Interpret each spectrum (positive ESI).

spec = Spectrum(spectrum="F1", selectedIonMz=307.1519, charge="1+", mz=[93.0703, 95.0496, 95.0859, 97.0652, 99.0444, 107.0859, 109.0651, 111.0806, 117.0548, 119.0857, 123.0806, 125.0962, 127.0769, 135.0803, 137.0962, 145.1010, 149.0961, 163.1116, 205.1223, 289.1460, 291.1628, 307.1513], h=[23, 30, 21, 22, 70, 31, 45, 20, 28, 22, 38, 32, 22, 30, 22, 21, 32, 31, 28, 30, 22, 999], label=["C7H9+", "C6H7O+", "C7H11+", "C6H9O+", "C5H7O2+", "C8H11+", "C7H9O+", "C7H11O+", "C5H9O3+", "C9H11+", "", "C8H13O+", "", "C9H11O+", "C9H13O+", "C11H13+", "C10H13O+", "C11H15O+", "C13H17O2+", "", "", "C15H24NaO5+ (precursor)"])
Result: Likely formula C15H24O5 ([M+Na]+, ion C15H24NaO5+). Observed at 2.7 min.

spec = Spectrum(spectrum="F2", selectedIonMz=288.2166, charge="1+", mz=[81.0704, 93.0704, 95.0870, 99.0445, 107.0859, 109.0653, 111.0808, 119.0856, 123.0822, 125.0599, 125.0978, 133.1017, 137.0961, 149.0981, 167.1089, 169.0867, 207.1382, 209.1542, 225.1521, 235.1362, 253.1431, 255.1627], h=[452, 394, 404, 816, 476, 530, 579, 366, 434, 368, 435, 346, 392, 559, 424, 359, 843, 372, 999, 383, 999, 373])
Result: Likely formula C15H26O4 ([M+NH4]+, ion C15H30NO4+). Observed at 2.7 min.

spec = Spectrum(spectrum="F3", selectedIonMz=395.2034, charge="1+", mz=[81.0712, 93.0705, 95.0497, 95.0860, 99.0444, 107.0859, 109.0650, 109.1016, 119.0861, 121.1027, 123.0821, 125.0963, 127.0754, 127.1135, 133.1011, 135.0804, 137.0966, 149.0962, 153.0929, 155.1065, 163.1122, 395.2036], h=[13, 17, 17, 18, 28, 19, 21, 11, 12, 11, 17, 34, 14, 18, 14, 16, 13, 12, 17, 14, 11, 999], label=["", "C7H9+", "C6H7O+", "C7H11+", "C5H7O2+", "C8H11+", "C7H9O+", "C8H13+", "C9H11+", "", "", "C8H13O+", "C7H11O2+", "", "C10H13+", "C9H11O+", "C9H13O+", "C10H13O+", "", "C9H15O2+", "C11H15O+", "C19H32NaO7+ (precursor)"])
Result: Likely formula C19H32O7 ([M+Na]+, ion C19H32NaO7+). Observed at 2.8 min.

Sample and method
Organism: Homo sapiens
Acquired on: Q Exactive
Preparation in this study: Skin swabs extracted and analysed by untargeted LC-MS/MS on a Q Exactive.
Sample metadata: material: skin swab
Data set: MS Person Group 2
